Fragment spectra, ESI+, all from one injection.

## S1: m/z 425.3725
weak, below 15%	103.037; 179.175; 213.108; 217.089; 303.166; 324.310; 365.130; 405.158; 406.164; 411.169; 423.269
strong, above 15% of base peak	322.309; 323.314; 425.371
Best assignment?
Ion formula probably C25H49N2O3+. Confidence 0.57. Elutes at 363 s.
Chance of each structure for C25H48N2O3 [M+H]+: CCCCCCCCC=CCCCCCCCC(=O)NCCC[N+](C)(C)CC(=O)[O-] (0.45) | something else (0.55)

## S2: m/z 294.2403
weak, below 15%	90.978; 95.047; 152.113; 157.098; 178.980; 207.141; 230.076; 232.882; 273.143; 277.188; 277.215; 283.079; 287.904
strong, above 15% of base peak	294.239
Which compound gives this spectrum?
Neutral losses: NH3 to 277.215. Ion formula C16H33NNaO2+; adduct and structure open. Another ion of the same compound would help confirm this. Elutes at 364 s.

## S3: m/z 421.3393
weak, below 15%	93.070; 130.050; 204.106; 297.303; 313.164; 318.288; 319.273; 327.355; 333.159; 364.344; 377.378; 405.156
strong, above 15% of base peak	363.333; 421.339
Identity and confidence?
Ion formula C23H46N2NaO3+; adduct and structure open. Another ion of the same compound would help confirm this. Elutes at 351 s.

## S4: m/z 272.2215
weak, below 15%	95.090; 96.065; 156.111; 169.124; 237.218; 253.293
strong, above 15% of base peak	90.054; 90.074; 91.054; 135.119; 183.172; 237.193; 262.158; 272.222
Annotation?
Fragment formulas: 183.172 C12H23O+, 169.124 C10H17O2+, 91.054 C7H7+, 90.054 C3H8NO2+. Likely formula C15H29NO3 ([M+H]+, ion C15H30NO3+). Likely class: Carboxylic acids and derivatives. Confidence 0.85. Elutes at 344 s.
Chance of each structure for C15H29NO3 [M+H]+: 2-(dodecanoylamino)propanoic acid, CCCCCCCCCCCC(=O)NC(C)C(=O)O (0.17) | N-Dodecanoyl-N-methylglycine, CCCCCCCCCCCC(=O)N(C)CC(=O)O (0.05) | something else (0.78)

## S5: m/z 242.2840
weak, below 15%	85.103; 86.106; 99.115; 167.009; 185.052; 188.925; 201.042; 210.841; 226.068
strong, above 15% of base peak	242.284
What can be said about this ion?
Ion formula C16H36N+; adduct and structure open. Elutes at 357 s.

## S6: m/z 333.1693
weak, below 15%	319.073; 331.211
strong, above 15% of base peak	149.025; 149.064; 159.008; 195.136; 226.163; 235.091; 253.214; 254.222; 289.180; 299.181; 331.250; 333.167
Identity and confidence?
Neutral losses: H2S to 299.181, CO2 to 289.180, SO3 to 253.214. [M+Na]+ of C14H30O5S; a weak lead is C12-ae1s (tentative), CCCCCCCCCCCCOCCOS(=O)(=O)O or something close to it. Likely class: Organic sulfuric acids and derivatives. This scan alone may not settle the call. Confidence 0.59. Elutes at 352 s.
Chance of each structure for C14H30O5S [M+Na]+: C12-ae1s (tentative), CCCCCCCCCCCCOCCOS(=O)(=O)O (0.59) | something else (0.41)

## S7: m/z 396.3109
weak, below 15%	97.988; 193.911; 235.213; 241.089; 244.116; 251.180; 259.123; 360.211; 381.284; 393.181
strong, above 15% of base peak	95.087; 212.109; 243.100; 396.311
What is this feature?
Ion formula probably C23H42NO4+. This scan alone may not settle the call. Elutes at 332 s.

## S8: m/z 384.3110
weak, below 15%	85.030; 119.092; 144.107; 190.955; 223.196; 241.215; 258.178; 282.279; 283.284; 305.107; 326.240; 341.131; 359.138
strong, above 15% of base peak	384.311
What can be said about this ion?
Ion formula C22H42NO4+; adduct and structure open. This scan alone may not settle the call. Elutes at 332 s.

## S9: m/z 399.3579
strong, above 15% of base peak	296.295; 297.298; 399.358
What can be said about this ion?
[M+H]+ of C23H46N2O3; probably pendecamaine, CCCCCCCCCCCCCCCC(=O)NCCC[N+](C)(C)CC(=O)[O-] or a near isomer. Likely class: Carboxylic acids and derivatives. Confidence 0.80. Elutes at 353 s.
Chance of each structure for C23H46N2O3 [M+H]+: pendecamaine, CCCCCCCCCCCCCCCC(=O)NCCC[N+](C)(C)CC(=O)[O-] (0.80) | something else (0.20)

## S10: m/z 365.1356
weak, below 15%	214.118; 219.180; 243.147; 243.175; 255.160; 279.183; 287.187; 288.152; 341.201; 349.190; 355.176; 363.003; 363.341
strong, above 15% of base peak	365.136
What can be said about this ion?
Ion formula C20H22NaO5+; adduct and structure open. Another ion of the same compound would help confirm this. Elutes at 357 s.

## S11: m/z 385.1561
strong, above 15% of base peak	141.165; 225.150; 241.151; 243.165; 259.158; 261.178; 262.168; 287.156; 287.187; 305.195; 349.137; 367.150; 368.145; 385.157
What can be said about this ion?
Neutral losses: 2 H2O to 349.137. Low-mass fragments fit 141.165 C10H21+. Formula: undetermined. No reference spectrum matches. Elutes at 356 s.

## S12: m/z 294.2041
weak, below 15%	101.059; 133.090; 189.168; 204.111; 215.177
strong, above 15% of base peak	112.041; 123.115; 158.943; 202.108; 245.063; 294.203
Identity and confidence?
Ion formula C15H29NNaO3+; adduct and structure open. Another ion of the same compound would help confirm this. Confidence 0.96. Elutes at 346 s.

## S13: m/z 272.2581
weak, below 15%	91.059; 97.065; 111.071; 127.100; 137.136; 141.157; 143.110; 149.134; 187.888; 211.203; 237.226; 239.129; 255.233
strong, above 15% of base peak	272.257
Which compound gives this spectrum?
Neutral losses: NH3 to 255.233. Fragment formulas: 255.233 C16H31O2+, 97.065 C6H9O+. Likely formula C16H33NO2 ([M+H]+, ion C16H34NO2+). Elutes at 364 s.

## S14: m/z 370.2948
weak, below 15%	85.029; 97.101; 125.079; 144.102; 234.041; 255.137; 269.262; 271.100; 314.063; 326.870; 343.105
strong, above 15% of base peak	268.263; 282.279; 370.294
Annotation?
Fragment formulas: 282.279 C18H36NO+, 268.263 C17H34NO+, 85.029 C4H5O2+. Ion formula probably C21H40NO4+. Confidence 0.60. Elutes at 327 s.

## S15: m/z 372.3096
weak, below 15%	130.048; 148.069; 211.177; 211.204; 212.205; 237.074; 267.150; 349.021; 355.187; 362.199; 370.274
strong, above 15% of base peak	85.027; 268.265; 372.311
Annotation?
Peaks explained: 268.265 C17H34NO+, 211.204 C14H27O+, 85.027 C4H5O2+. Ion formula probably C21H42NO4+. Elutes at 337 s.

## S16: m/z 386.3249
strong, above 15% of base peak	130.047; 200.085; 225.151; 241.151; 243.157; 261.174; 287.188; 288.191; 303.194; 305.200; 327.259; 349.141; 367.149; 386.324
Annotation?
Ion formula probably C22H44NO4+. This scan alone may not settle the call. Much of the strong signal is not assigned to this ion. Elutes at 347 s.

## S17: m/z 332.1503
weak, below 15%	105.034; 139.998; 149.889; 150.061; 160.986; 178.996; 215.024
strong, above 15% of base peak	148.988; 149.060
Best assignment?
Main product ions: 149.060 C9H9O2+, 105.034 C7H5O+. Ion formula probably C18H22NO5+. Confidence 0.57. Elutes at 324 s.

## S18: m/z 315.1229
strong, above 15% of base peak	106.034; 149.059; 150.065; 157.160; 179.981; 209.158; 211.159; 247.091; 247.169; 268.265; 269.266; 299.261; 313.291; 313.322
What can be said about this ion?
Ion formula probably C18H19O5+. This scan alone may not settle the call. Much of the strong signal is not assigned to this ion. Elutes at 328 s.

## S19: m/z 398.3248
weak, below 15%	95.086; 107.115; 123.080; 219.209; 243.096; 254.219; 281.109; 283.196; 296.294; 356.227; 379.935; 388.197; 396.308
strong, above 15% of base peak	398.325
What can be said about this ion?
Ion formula probably C23H44NO4+. This scan alone may not settle the call. Elutes at 342 s.

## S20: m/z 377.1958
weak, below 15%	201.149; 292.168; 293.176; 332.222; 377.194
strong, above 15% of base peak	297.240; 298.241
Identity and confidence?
Neutral losses: SO3 to 297.240. Likely formula C16H34O6S ([M+Na]+, ion C16H34NaO6S+). This scan alone may not settle the call. Confidence 0.92. Elutes at 361 s.
Chance of each structure for C16H34O6S [M+Na]+: 2-(2-dodecoxyethoxy)ethyl hydrogen sulfate, CCCCCCCCCCCCOCCOCCOS(=O)(=O)O (0.42) | something else (0.58)

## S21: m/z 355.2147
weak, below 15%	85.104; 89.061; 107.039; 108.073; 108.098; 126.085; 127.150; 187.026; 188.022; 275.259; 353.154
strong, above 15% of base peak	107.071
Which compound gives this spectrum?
Neutral losses: SO3 to 275.259. Ion formula probably C16H35O6S+. Another ion of the same compound would help confirm this. Confidence 0.73. Elutes at 363 s.

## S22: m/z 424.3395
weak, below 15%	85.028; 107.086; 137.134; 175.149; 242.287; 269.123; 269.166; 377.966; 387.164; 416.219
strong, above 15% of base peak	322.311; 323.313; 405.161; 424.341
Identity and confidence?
Low-mass fragments fit 137.134 C10H17+, 107.086 C8H11+. Tentative formulas, best first: C25H46NO4+, score 0.38. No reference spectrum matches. Elutes at 358 s.

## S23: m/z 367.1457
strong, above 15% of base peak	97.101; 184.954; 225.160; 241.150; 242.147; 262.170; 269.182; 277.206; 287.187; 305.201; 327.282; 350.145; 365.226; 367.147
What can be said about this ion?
Neutral losses: SO3 to 287.187. Low-mass fragments fit 97.101 C7H13+. Formula: undetermined. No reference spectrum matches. Elutes at 350 s.

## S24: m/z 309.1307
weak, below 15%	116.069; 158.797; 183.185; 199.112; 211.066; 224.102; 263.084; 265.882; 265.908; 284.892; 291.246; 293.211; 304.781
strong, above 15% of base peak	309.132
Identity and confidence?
Ion formula C14H22NaO6+; adduct and structure open. Another ion of the same compound would help confirm this. Elutes at 344 s.

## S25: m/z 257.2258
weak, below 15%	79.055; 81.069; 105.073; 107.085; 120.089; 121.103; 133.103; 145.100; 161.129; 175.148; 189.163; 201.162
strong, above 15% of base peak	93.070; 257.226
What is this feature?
Neutral losses: C4H8 to 201.162, C5H8 to 189.163. Main product ions: 175.148 C13H19+, 107.085 C8H11+, 93.070 C7H9+. Ion formula probably C19H29+. Confidence 0.81. Elutes at 329 s.
Chance of each structure for C19H28 [M+H]+: C#CCCCC=C(C)C=CC1=C(C)CCCC1(C)C (0.04) | C=C(C)C=CC=C(C)C=CC1C(C)=CCCC1(C)C (0.04) | C=CC1(C)CCC2C(=CCC3C(=C)CCCC32C)C1 (0.04) | something else (0.88)

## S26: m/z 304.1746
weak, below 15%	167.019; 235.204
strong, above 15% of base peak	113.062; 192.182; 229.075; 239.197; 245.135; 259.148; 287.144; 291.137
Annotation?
Ion formula probably C14H26NO6+. This scan alone may not settle the call. Much of the strong signal is not assigned to this ion. Elutes at 362 s.

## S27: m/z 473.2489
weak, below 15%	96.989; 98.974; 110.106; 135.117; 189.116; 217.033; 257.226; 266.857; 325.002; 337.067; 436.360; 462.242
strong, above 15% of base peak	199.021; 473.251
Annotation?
Ion formula probably C25H38NaO7+. This scan alone may not settle the call. Confidence 0.69. Elutes at 329 s.

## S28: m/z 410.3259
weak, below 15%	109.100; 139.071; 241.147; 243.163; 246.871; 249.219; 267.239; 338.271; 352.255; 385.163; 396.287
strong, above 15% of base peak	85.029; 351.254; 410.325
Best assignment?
Neutral losses: C3H9N to 351.254. Fragments: 351.254 C21H35O4+, 249.219 C17H29O+, 109.100 C8H13+, 85.029 C4H5O2+. Ion formula probably C24H44NO4+. Elutes at 350 s.

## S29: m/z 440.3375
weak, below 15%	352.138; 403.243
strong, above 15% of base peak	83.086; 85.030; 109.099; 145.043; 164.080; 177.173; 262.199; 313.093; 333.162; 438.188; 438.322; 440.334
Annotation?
Fragment formulas: 262.199 C13H28NO4+, 85.030 C4H5O2+, 83.086 C6H11+. Ion formula probably C25H46NO5+. Elutes at 330 s.

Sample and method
Species: Homo sapiens
Acquired on: maXis
Preparation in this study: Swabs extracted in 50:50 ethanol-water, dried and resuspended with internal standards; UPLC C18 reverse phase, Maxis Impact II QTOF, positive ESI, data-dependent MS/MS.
This injection: method: reverse phase C18, positive ESI, Maxis Impact II; material: skin swab, armpit; clinical group: healthy; time: Week 6
Dataset: Lululemon clothes study
